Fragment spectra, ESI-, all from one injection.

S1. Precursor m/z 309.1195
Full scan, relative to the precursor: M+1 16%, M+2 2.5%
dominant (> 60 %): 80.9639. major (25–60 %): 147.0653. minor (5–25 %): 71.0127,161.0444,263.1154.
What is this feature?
Best ion formula, uncertain: C12H21O9-. Retention time: 333 s. Energy setting: 30.

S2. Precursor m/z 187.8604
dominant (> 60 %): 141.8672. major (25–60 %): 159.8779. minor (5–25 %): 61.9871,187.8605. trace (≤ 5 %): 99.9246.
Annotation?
Likely inorganic or metal-containing ion. Estimated probability 0.80. Retention time: 320 s. Energy setting: 30.

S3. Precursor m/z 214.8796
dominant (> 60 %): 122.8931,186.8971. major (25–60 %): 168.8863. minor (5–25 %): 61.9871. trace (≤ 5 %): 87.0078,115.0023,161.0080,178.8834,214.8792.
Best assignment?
Likely inorganic or metal-containing ion. Estimated probability 0.80. Retention time: 322 s. Energy setting: 30.

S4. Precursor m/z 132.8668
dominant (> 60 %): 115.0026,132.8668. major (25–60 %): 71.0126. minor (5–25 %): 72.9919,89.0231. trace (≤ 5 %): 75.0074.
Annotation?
No confident match or formula. The spectrum may be mixed. Retention time: 324 s. Energy setting: 30.

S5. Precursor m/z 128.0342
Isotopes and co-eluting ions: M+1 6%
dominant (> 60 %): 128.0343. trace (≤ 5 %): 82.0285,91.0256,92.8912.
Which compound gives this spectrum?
Ion formula C5H6NO3-; adduct and structure open. This scan alone may not settle the call. Retention time: 319 s. Energy setting: 30.

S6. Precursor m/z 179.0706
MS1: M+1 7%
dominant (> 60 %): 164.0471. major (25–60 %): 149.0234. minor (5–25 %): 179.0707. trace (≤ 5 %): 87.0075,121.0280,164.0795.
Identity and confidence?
Likely formula C10H12O3 ([M-H]-, ion C10H11O3-). Estimated probability 0.86. Retention time: 329 s. Energy setting: 30.
Peak formulas, by exact mass: 179.0707 = precursor; 149.0234 = C8H5O3- (C2H6 lost)

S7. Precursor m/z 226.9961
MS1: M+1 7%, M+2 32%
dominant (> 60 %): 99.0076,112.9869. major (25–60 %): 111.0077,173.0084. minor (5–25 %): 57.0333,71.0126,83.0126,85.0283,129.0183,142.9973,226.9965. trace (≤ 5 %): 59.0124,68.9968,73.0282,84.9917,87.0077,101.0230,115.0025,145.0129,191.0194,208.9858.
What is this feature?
Likely formula C6H9ClO7 ([M-H]-, ion C6H8ClO7-). Estimated probability 0.81. Retention time: 324 s. Energy setting: 30.
Candidates, with the chance of each: O=C1OC(C(O)CO)C2(O)OC12O as [M+Cl]- 0.08; 5-[(1S)-1,2-dihydroxyethyl]-4-hydroperoxyoxolane-2,3-dione, O=C1OC(C(O)CO)C(OO)C1=O as [M+Cl]- 0.07; 5-[(1S)-1,2-dihydroxyethyl]-3,3-dihydroxyoxolane-2,4-dione, O=C1OC(C(O)CO)C(=O)C1(O)O as [M+Cl]- 0.06; O=C(O)C(O)C(O)C(Cl)C(O)C(=O)O as [M-H]- (in silico) 0.04; none of these 0.75
Peak formulas, by exact mass: 226.9965 = precursor; 191.0194 = C6H7O7- (HCl lost); 173.0084 = C6H5O6- (H3ClO lost); 142.9973 = C5H3O5- (CH5ClO2 lost); 129.0183 = C5H5O4- (CH3ClO3 lost); 112.9869 = C4HO4- (C2H7ClO3 lost); 111.0077 = C5H3O3- (CH5ClO4 lost); 99.0076 = C4H3O3- (C2H5ClO4 lost); 85.0283 = C4H5O2- (C2H3ClO5 lost); 83.0126 = C4H3O2- (C2H5ClO5 lost); 71.0126 = C3H3O2- (C3H5ClO5 lost); 57.0333 = C3H5O- (C3H3ClO6 lost)

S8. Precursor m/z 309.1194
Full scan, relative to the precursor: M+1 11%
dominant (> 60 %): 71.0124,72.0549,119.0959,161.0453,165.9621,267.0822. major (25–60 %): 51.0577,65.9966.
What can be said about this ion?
Best ion formula, uncertain: C12H21O9-. Retention time: 329 s. Energy setting: 30.

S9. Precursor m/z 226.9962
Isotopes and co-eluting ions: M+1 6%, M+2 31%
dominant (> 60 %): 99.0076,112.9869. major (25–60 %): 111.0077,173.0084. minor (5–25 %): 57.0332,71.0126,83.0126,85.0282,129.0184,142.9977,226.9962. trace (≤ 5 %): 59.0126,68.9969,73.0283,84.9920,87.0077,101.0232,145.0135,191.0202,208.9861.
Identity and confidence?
Likely formula C6H9ClO7 ([M-H]-, ion C6H8ClO7-). Estimated probability 0.81. Retention time: 321 s. Energy setting: 30.
Candidates, with the chance of each: O=C1OC(C(O)CO)C2(O)OC12O as [M+Cl]- 0.08; 5-[(1S)-1,2-dihydroxyethyl]-4-hydroperoxyoxolane-2,3-dione, O=C1OC(C(O)CO)C(OO)C1=O as [M+Cl]- 0.07; 5-[(1S)-1,2-dihydroxyethyl]-3,3-dihydroxyoxolane-2,4-dione, O=C1OC(C(O)CO)C(=O)C1(O)O as [M+Cl]- 0.06; O=C(O)C(O)C(O)C(Cl)C(O)C(=O)O as [M-H]- (in silico) 0.04; none of these 0.75
Peak formulas, by exact mass: 226.9962 = precursor; 173.0084 = C6H5O6- (H3ClO lost); 142.9977 = C5H3O5- (CH5ClO2 lost); 129.0184 = C5H5O4- (CH3ClO3 lost); 112.9869 = C4HO4- (C2H7ClO3 lost); 111.0077 = C5H3O3- (CH5ClO4 lost); 99.0076 = C4H3O3- (C2H5ClO4 lost); 85.0282 = C4H5O2- (C2H3ClO5 lost); 83.0126 = C4H3O2- (C2H5ClO5 lost); 73.0283 = C3H5O2- (C3H3ClO5 lost); 71.0126 = C3H3O2- (C3H5ClO5 lost); 57.0332 = C3H5O- (C3H3ClO6 lost)

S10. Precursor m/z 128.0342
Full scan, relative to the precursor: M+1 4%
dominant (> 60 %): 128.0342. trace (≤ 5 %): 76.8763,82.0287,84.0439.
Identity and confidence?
Best ion formula, uncertain: C5H6NO3-. This scan alone may not settle the call. Estimated probability 0.87. Retention time: 323 s. Energy setting: 30.
Peak formulas, by exact mass: 128.0342 = precursor; 84.0439 = C4H6NO- (CO2 lost); 82.0287 = C4H4NO- (CH2O2 lost)

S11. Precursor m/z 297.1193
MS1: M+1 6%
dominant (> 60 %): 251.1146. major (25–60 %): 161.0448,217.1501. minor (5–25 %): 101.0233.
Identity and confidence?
Best ion formula, uncertain: C11H21O9-. Retention time: 326 s. Energy setting: 30.

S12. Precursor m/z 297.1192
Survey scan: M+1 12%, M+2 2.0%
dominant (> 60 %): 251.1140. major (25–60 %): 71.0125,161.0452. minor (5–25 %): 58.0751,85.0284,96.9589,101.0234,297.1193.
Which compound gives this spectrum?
Ion formula C11H21O9-; adduct and structure open. Retention time: 317 s. Energy setting: 30.

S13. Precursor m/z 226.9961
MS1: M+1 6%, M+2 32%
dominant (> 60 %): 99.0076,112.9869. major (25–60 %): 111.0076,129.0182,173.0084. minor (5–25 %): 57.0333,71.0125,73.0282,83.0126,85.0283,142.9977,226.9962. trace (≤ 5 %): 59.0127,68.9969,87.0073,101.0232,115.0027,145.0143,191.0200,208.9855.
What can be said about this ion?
Likely formula C6H9ClO7 ([M-H]-, ion C6H8ClO7-). Estimated probability 0.81. Retention time: 331 s. Energy setting: 30.
Candidates, with the chance of each: O=C1OC(C(O)CO)C2(O)OC12O as [M+Cl]- 0.08; 5-[(1S)-1,2-dihydroxyethyl]-4-hydroperoxyoxolane-2,3-dione, O=C1OC(C(O)CO)C(OO)C1=O as [M+Cl]- 0.07; 5-[(1S)-1,2-dihydroxyethyl]-3,3-dihydroxyoxolane-2,4-dione, O=C1OC(C(O)CO)C(=O)C1(O)O as [M+Cl]- 0.06; O=C(O)C(O)C(O)C(Cl)C(O)C(=O)O as [M-H]- (in silico) 0.04; none of these 0.75
Peak formulas, by exact mass: 226.9962 = precursor; 173.0084 = C6H5O6- (H3ClO lost); 142.9977 = C5H3O5- (CH5ClO2 lost); 129.0182 = C5H5O4- (CH3ClO3 lost); 112.9869 = C4HO4- (C2H7ClO3 lost); 111.0076 = C5H3O3- (CH5ClO4 lost); 99.0076 = C4H3O3- (C2H5ClO4 lost); 85.0283 = C4H5O2- (C2H3ClO5 lost); 83.0126 = C4H3O2- (C2H5ClO5 lost); 73.0282 = C3H5O2- (C3H3ClO5 lost); 71.0125 = C3H3O2- (C3H5ClO5 lost); 57.0333 = C3H5O- (C3H3ClO6 lost)

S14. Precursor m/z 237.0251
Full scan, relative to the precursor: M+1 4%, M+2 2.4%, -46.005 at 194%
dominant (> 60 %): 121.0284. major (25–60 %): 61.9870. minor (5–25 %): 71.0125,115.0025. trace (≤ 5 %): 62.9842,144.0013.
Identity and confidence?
Ion formula C7H9O9-; adduct and structure open. This ion alone may not settle the call. Retention time: 320 s. Energy setting: 30.

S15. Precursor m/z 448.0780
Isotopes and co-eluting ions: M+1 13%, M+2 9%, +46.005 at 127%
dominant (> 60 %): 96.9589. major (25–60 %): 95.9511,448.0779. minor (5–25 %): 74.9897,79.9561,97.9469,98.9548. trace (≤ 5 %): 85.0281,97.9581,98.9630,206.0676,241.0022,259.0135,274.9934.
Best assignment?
[M-H]- of C14H27NO9S3; best candidate, uncertain: Glucolesquerellin, CSCCCCCCC(=NOS(=O)(=O)O)SC1OC(CO)C(O)C(O)C1O. Likely class: Organooxygen compounds. Estimated probability 0.54. Retention time: 315 s. Energy setting: 30.
Candidates for C14H27NO9S3 [M-H]-, with the chance of each: Glucolesquerellin, CSCCCCCCC(=NOS(=O)(=O)O)SC1OC(CO)C(O)C(O)C1O 0.54; none of these 0.46
Peak formulas, by exact mass: 448.0779 = precursor; 96.9589 = HO4S-; 74.9897 = C2H3OS-

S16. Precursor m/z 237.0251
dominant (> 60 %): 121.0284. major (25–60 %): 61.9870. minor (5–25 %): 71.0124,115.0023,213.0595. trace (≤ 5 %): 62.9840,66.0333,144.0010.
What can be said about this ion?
Best ion formula, uncertain: C7H9O9-. This ion alone may not settle the call. The spectrum may be mixed. Retention time: 325 s. Energy setting: 30.

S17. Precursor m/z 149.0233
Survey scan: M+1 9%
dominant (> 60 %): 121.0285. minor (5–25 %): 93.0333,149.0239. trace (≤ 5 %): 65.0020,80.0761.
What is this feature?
Best ion formula, uncertain: C8H5O3-. Estimated probability 0.90. Retention time: 325 s. Energy setting: 30.
Peak formulas, by exact mass: 149.0239 = precursor; 121.0285 = C7H5O2- (CO lost); 93.0333 = C6H5O- (C2O2 lost)

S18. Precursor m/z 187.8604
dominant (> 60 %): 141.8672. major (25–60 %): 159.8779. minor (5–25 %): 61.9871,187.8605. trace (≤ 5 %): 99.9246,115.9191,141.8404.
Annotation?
Likely inorganic or metal-containing ion. Estimated probability 0.80. Retention time: 316 s. Energy setting: 30.

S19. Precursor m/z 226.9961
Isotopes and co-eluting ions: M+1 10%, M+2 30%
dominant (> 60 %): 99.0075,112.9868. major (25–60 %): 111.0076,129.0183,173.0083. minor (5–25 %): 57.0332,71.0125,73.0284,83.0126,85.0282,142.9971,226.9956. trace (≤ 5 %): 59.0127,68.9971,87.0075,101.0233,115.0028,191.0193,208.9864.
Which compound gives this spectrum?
Likely formula C6H9ClO7 ([M-H]-, ion C6H8ClO7-). Estimated probability 0.81. Retention time: 327 s. Energy setting: 30.
Candidates, with the chance of each: O=C1OC(C(O)CO)C2(O)OC12O as [M+Cl]- 0.08; 5-[(1S)-1,2-dihydroxyethyl]-4-hydroperoxyoxolane-2,3-dione, O=C1OC(C(O)CO)C(OO)C1=O as [M+Cl]- 0.07; 5-[(1S)-1,2-dihydroxyethyl]-3,3-dihydroxyoxolane-2,4-dione, O=C1OC(C(O)CO)C(=O)C1(O)O as [M+Cl]- 0.06; O=C(O)C(O)C(O)C(Cl)C(O)C(=O)O as [M-H]- (in silico) 0.04; none of these 0.75
Peak formulas, by exact mass: 226.9956 = precursor; 191.0193 = C6H7O7- (HCl lost); 173.0083 = C6H5O6- (H3ClO lost); 142.9971 = C5H3O5- (CH5ClO2 lost); 129.0183 = C5H5O4- (CH3ClO3 lost); 112.9868 = C4HO4- (C2H7ClO3 lost); 111.0076 = C5H3O3- (CH5ClO4 lost); 99.0075 = C4H3O3- (C2H5ClO4 lost); 85.0282 = C4H5O2- (C2H3ClO5 lost); 83.0126 = C4H3O2- (C2H5ClO5 lost); 73.0284 = C3H5O2- (C3H3ClO5 lost); 71.0125 = C3H3O2- (C3H5ClO5 lost); 57.0332 = C3H5O- (C3H3ClO6 lost)

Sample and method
Organism or sample type: Arabidopsis thaliana
Mass spectrometer: Thermo Q Exactive HF hybrid Orbitrap
Sample metadata: method: HILIC amide, negative mode; material: plant tissue
Title: Arabidopsis Nit1 knockout metabolomics
Accession: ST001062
